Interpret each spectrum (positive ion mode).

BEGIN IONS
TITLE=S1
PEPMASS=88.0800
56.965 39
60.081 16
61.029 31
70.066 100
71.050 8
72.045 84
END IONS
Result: No annotation. RT 2.5 min.

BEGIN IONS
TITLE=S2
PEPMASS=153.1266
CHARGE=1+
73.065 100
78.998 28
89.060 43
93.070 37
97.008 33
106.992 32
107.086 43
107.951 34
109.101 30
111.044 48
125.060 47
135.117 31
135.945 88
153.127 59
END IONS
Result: C10H17O+; most likely C10H16O as [M+H]+. No structure assigned. RT 2.5 min.

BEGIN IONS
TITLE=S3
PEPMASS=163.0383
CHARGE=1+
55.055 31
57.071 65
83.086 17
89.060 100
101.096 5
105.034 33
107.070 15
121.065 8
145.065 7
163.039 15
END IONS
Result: Ion formula C9H7O3+; adduct and structure open. Another ion of the same compound would help confirm this. Some main peaks are unassigned, so the spectrum may be mixed. RT 2.6 min.

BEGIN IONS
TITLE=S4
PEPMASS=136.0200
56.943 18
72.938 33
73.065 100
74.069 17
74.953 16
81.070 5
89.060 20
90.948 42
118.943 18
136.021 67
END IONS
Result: Unknown. RT 2.4 min.

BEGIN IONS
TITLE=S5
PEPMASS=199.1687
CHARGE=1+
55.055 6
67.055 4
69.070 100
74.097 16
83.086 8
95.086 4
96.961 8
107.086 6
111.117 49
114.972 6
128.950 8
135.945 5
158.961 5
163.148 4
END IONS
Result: C12H23O2+; most likely C12H22O2 as [M+H]+. No structure assigned. (p = 0.90). RT 2.5 min.
Peak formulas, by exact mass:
55.055 = C4H7+
67.055 = C5H7+
69.070 = C5H9+
83.086 = C6H11+
95.086 = C7H11+
107.086 = C8H11+ (C4H12O2 lost)
111.117 = C8H15+ (C4H8O2 lost)
163.148 = C12H19+ (2 H2O lost)

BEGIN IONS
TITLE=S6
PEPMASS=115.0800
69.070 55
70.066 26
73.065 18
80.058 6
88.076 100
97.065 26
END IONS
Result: Not annotated. RT 2.5 min.

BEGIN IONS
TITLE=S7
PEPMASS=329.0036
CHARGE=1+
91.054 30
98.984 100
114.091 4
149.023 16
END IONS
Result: Small ions: 91.054 C7H7+. Ranked ion formulas (unconfirmed): C12H10O9P+ (score 0.33, explains 63%). RT 2.6 min.

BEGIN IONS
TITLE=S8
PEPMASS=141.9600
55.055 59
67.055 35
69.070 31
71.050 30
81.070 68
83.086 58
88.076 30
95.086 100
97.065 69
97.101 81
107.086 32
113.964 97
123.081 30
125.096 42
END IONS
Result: Unknown. RT 2.5 min.

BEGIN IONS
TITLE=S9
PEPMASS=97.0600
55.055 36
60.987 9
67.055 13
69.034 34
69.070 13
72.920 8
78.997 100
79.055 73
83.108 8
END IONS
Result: Unassigned. RT 2.5 min.

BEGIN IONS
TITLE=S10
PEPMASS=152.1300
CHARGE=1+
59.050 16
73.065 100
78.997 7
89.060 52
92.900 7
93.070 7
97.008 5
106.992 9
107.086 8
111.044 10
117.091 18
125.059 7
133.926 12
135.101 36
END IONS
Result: Small ions: 107.086 C8H11+, 93.070 C7H9+. RT 2.5 min.

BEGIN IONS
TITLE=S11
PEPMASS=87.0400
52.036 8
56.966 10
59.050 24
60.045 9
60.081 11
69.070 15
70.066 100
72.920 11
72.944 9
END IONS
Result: No annotation. RT 2.5 min.

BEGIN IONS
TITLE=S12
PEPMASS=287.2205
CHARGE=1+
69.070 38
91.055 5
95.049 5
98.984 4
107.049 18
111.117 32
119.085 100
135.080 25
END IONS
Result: [M+H]+ of C16H30O4, probably 2,2,4-Trimethyl-1,3-pentadienol diisobutyrate, CC(C)C(=O)OCC(C)(C)C(OC(=O)C(C)C)C(C)C. (p = 0.81). RT 2.6 min.
Ranked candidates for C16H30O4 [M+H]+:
2,2,4-Trimethyl-1,3-pentadienol diisobutyrate, CC(C)C(=O)OCC(C)(C)C(OC(=O)C(C)C)C(C)C, p=0.81
other, p=0.19
Peak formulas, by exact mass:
69.070 = C5H9+
91.055 = C7H7+
95.049 = C6H7O+
107.049 = C7H7O+
111.117 = C8H15+
119.085 = C9H11+
135.080 = C9H11O+

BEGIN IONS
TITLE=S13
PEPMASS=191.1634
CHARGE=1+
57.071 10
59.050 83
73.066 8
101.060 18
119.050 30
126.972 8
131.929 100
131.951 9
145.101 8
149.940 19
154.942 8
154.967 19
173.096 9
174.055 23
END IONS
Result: C10H23O3+; most likely C10H22O3 as [M+H]+. No structure assigned. Some main peaks are unassigned, so the spectrum may be mixed. RT 2.4 min.

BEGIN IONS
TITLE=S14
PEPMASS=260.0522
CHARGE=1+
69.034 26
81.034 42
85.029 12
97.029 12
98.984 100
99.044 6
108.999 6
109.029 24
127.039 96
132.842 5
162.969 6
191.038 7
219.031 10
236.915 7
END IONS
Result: Tentative composition C6H15NO8P+. (p = 0.71). RT 2.5 min.
Peak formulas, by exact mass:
69.034 = C4H5O+
81.034 = C5H5O+
85.029 = C4H5O2+
97.029 = C5H5O2+
98.984 = H4O4P+
99.044 = C5H7O2+
109.029 = C6H5O2+
127.039 = C6H7O3+

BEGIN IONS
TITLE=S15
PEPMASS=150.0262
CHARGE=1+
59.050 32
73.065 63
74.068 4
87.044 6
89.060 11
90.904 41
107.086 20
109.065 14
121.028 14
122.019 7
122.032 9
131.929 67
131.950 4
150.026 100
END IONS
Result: Ion formula C8H5O3+; adduct and structure open. What was isolated is the M+1 isotope of that ion. RT 2.5 min.

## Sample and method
Organisms in the study include: Bacteria, Fungi
Mass spectrometer: Q Exactive Plus
Study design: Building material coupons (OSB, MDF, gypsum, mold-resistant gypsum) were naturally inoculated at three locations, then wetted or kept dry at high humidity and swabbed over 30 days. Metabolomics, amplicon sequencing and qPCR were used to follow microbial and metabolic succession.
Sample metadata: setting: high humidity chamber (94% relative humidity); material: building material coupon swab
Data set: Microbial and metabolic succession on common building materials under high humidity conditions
Tags: metabolomics, built environment
